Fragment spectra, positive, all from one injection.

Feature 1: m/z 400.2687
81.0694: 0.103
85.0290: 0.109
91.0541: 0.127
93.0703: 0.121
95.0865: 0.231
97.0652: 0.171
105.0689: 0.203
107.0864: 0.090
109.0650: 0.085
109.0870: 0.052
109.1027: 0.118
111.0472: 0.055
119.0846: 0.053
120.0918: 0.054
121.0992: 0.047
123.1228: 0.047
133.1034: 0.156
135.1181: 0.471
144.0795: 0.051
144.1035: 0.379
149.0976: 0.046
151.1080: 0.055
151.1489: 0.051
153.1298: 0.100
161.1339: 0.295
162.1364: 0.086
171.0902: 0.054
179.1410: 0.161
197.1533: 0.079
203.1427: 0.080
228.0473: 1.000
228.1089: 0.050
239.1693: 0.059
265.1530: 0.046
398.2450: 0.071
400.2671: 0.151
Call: Ion formula probably C21H38NO6+. A better scan would help confirm this. Retention time: 4.8 min.

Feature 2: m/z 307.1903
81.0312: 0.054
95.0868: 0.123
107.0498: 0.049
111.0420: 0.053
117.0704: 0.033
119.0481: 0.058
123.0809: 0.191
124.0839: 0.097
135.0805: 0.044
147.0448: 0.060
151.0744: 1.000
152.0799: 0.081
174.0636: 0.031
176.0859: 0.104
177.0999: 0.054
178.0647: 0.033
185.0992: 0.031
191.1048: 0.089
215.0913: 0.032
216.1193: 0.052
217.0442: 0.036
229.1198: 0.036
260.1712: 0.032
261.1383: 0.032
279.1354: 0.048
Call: Ion C18H27O4+, likely [M+H]+ of C18H26O4; structure open. A better scan would help confirm this. (p = 0.74). Retention time: 4.8 min.
Ranked candidates for C18H26O4 [M+H]+: 5'-Carboxy-gamma-chromanol, Cc1c(O)cc2c(c1C)OC(C)(CCCC(C)C(=O)O)CC2, p=29% | something else, p=71%

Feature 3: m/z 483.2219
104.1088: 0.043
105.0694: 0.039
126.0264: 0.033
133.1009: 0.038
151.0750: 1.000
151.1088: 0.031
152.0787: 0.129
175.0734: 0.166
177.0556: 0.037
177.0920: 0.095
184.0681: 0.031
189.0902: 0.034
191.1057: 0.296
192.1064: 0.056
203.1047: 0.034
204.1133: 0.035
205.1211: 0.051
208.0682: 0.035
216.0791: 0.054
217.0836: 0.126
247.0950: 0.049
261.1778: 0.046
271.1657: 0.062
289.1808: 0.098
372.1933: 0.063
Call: Ion C24H35O10+, likely [M+H]+ of C24H34O10; structure open. (p = 0.88). Retention time: 4.8 min.

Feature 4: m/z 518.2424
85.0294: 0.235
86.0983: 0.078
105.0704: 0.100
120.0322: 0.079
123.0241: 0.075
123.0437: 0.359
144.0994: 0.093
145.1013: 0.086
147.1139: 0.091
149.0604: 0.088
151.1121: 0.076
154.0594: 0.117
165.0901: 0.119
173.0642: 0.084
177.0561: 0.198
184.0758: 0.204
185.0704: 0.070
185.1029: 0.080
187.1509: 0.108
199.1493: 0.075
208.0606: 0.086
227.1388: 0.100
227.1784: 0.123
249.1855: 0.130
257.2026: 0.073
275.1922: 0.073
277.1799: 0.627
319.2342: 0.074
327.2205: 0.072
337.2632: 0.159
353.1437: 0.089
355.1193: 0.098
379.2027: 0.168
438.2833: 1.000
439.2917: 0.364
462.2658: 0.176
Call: Ion C24H40NO9S+, likely [M+H]+ of C24H39NO9S; structure open. A better scan would help confirm this. (p = 0.75). Retention time: 4.8 min.
Ranked candidates for C24H39NO9S [M+H]+: C[N+](C)(C)CC(CC(=O)[O-])OC(=O)CCCCCCCCCCc1cc(O)cc(OS(=O)(=O)O)c1 (in silico), p=16% | something else, p=84%

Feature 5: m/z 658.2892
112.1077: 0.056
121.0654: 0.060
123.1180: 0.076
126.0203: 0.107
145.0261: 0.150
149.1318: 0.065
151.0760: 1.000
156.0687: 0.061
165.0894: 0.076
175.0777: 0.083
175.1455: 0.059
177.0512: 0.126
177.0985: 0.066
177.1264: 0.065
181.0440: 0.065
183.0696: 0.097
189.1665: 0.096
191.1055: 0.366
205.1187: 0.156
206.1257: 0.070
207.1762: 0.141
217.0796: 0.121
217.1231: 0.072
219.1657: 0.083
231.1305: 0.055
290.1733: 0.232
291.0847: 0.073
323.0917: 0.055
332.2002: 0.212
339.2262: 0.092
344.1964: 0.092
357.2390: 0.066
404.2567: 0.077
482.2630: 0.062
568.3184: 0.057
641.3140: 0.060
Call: Low-mass fragments fit 151.0760 C9H11O2+, 149.1318 C11H17+, 121.0654 C8H9O+. Retention time: 4.8 min.

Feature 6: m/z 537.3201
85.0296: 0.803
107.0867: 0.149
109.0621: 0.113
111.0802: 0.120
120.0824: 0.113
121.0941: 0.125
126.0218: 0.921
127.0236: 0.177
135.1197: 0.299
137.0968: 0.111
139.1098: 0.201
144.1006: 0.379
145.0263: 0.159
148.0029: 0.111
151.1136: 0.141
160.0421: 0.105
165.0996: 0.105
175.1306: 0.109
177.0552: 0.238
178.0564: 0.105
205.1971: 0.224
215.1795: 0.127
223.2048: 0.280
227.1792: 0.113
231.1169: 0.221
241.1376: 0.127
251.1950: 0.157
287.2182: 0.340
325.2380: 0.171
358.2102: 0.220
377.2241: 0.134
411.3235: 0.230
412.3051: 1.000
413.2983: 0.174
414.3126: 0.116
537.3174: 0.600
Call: Ion C25H49N2O8S+, likely [M+H]+ of C25H48N2O8S; structure open. Likely class: Fatty Acyls. A better scan would help confirm this. (p = 0.88). Retention time: 4.8 min.
Ranked candidates for C25H48N2O8S [M+H]+: C[N+](C)(C)CC(CC(=O)[O-])OC(=O)CCCCCCCCCCCCCCC(=O)NCCS(=O)(=O)O (in silico), p=18% | something else, p=82%

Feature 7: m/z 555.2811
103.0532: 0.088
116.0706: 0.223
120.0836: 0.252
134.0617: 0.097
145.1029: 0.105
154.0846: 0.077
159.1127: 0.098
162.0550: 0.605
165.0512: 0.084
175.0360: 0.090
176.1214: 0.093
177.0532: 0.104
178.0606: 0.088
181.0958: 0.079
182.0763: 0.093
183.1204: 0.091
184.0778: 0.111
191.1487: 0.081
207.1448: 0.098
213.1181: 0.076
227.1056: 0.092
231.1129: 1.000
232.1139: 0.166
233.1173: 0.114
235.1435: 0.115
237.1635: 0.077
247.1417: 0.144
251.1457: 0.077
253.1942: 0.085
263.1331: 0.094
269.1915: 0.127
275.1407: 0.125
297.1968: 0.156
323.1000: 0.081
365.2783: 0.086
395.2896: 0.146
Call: Ion C29H39N4O7+, likely [M+H]+ of C29H38N4O7; structure open. A better scan would help confirm this. (p = 0.81). Retention time: 4.9 min.
Ranked candidates for C29H38N4O7 [M+H]+: CC(C)CC(N)C(=O)NC(C(=O)NC(Cc1ccccc1)C(=O)N1CCCC1C(=O)O)C(O)c1ccc(O)cc1 (in silico), p=11% | something else, p=89%

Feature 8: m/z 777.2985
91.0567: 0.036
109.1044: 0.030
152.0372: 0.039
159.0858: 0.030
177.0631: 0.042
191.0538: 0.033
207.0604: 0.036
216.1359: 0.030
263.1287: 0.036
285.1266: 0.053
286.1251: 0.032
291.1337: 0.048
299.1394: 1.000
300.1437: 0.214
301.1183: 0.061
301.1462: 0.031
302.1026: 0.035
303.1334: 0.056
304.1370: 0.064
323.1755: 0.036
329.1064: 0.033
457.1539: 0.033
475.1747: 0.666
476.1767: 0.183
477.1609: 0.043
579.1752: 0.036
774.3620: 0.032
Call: Ion formula probably C39H45N4O13+. (p = 0.73). Retention time: 4.9 min.

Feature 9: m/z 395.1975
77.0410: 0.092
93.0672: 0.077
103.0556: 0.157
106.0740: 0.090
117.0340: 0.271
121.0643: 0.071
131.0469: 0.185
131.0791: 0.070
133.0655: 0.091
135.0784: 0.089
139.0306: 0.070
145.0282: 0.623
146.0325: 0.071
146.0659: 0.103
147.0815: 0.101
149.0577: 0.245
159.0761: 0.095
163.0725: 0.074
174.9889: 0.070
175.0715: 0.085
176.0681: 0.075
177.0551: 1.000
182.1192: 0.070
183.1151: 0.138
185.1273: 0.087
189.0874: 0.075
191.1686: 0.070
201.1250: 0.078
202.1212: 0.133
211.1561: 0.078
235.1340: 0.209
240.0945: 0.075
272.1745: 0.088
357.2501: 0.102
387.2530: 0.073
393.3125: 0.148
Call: Ion formula probably C23H27N2O4+. (p = 0.55). Retention time: 4.9 min.

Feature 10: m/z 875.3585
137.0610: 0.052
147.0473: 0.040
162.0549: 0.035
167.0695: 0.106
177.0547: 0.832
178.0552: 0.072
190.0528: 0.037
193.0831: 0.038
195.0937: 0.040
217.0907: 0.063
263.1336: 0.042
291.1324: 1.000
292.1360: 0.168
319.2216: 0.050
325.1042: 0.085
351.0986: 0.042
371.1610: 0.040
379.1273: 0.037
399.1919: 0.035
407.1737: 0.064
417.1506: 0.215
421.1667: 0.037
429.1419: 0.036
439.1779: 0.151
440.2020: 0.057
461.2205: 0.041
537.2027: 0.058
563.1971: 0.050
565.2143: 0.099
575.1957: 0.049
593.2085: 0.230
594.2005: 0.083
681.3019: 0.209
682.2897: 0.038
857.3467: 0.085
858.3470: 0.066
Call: Ion formula probably C46H55N2O15+. (p = 0.53). Retention time: 4.9 min.

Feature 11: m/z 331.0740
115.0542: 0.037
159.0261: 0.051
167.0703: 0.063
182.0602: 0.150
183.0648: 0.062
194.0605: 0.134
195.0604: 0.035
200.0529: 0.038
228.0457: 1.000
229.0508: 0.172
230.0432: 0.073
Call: Ion formula probably C16H15N2O4S+. (p = 0.64). Retention time: 4.9 min.

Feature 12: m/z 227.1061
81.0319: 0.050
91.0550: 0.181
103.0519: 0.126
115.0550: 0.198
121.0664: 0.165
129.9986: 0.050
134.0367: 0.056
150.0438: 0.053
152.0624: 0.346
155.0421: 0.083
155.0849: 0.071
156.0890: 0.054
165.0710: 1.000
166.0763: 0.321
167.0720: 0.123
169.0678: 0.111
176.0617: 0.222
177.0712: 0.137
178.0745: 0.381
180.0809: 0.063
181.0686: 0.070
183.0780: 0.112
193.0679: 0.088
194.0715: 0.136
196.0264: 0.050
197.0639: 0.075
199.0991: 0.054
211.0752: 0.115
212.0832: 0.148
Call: The ion is C15H15O2+. A better scan would help confirm this. Retention time: 5.0 min.

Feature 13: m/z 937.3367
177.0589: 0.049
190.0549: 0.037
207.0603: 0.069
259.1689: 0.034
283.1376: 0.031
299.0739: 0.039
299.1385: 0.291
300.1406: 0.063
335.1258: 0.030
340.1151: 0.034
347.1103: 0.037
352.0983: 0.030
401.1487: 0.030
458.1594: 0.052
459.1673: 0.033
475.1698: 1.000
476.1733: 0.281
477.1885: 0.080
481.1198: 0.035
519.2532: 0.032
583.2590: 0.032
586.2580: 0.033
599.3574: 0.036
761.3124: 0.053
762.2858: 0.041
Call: [M+H]+ of C45H52N4O18; a weak lead is Bilirubin diglucuronide, C=CC1=C(C)C(=Cc2[nH]c(Cc3[nH]c(C=C4NC(=O)C(C)=C4C=C)c(C)c3CCC(=O)OC3OC(C(=O)O)C(O)C(O)C3O)c(CCC(=O)OC3OC(C(=O)O)C(O)C(O)C3O)c2C)NC1=O or something close to it. Likely class: Tetrapyrroles and derivatives. (p = 0.52). Retention time: 5.0 min.
Ranked candidates for C45H52N4O18 [M+H]+: Bilirubin diglucuronide, C=CC1=C(C)C(=Cc2[nH]c(Cc3[nH]c(C=C4NC(=O)C(C)=C4C=C)c(C)c3CCC(=O)OC3OC(C(=O)O)C(O)C(O)C3O)c(CCC(=O)OC3OC(C(=O)O)C(O)C(O)C3O)c2C)NC1=O, p=29% | C=CC1=C(C)C(OC(=O)C2OC(O)C(O)C(O)C2O)=NC1=Cc1[nH]c(Cc2[nH]c(C=C3N=C(OC(=O)C4OC(O)C(O)C(O)C4O)C(C=C)=C3C)c(C)c2CCC(=O)O)c(CCC(=O)O)c1C, p=4% | something else, p=67%

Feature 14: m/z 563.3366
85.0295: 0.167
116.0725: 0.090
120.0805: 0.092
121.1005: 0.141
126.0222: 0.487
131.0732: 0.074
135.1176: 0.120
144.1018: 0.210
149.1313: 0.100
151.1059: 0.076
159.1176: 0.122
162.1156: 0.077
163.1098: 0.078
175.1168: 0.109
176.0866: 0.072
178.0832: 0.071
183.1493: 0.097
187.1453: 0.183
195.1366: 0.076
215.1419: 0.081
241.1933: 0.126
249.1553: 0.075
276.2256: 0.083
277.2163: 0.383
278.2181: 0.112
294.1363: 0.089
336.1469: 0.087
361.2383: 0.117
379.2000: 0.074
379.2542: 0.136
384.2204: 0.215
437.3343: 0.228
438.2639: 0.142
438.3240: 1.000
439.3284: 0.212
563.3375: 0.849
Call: Ion formula probably C27H51N2O8S+. A better scan would help confirm this. (p = 0.68). Retention time: 5.1 min.
Ranked candidates for C27H50N2O8S [M+H]+: C[N+](C)(C)CC(CC(=O)[O-])OC(=O)CCCCCCCC=CCCCCCCCC(=O)NCCS(=O)(=O)O (in silico), p=11% | something else, p=89%

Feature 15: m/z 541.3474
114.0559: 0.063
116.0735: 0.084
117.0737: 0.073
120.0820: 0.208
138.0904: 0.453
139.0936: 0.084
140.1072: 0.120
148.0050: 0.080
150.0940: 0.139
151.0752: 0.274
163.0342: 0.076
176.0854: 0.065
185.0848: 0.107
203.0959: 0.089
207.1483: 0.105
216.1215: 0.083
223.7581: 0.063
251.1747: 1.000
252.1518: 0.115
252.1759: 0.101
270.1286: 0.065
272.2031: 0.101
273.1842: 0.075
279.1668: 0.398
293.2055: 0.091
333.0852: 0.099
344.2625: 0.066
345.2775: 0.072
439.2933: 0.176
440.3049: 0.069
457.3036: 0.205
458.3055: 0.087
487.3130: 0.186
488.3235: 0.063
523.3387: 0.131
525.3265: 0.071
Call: Ion formula probably C28H49N2O8+. (p = 0.64). Retention time: 5.1 min.

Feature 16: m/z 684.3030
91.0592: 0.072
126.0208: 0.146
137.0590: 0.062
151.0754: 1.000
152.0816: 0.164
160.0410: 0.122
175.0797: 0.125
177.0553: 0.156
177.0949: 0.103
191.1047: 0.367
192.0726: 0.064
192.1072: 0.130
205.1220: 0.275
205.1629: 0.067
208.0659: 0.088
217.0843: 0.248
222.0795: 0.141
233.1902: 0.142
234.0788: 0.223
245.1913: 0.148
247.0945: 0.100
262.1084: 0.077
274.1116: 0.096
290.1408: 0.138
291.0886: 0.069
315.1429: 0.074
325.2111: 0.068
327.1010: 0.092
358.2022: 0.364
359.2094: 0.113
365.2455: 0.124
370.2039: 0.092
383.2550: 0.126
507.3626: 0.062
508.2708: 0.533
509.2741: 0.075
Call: Ion formula probably C33H50NO12S+. (p = 0.58). Retention time: 5.1 min.
Ranked candidates for C33H49NO12S [M+H]+: CC(=CCCC1(C)CCc2cc(OC3OC(C(=O)O)C(O)C(O)C3O)c(C)c(C)c2O1)CCC=C(C)CCC(=O)NCCS(=O)(=O)O (in silico), p=14% | something else, p=86%

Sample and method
Source: Mus musculus
Mass spectrometer: maXis
Preparation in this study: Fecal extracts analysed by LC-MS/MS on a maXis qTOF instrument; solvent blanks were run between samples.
Method: maXis qTOF, LC-MS/MS
Treatment: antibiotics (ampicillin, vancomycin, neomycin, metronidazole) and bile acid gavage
Material: feces
Time: week 1
Study: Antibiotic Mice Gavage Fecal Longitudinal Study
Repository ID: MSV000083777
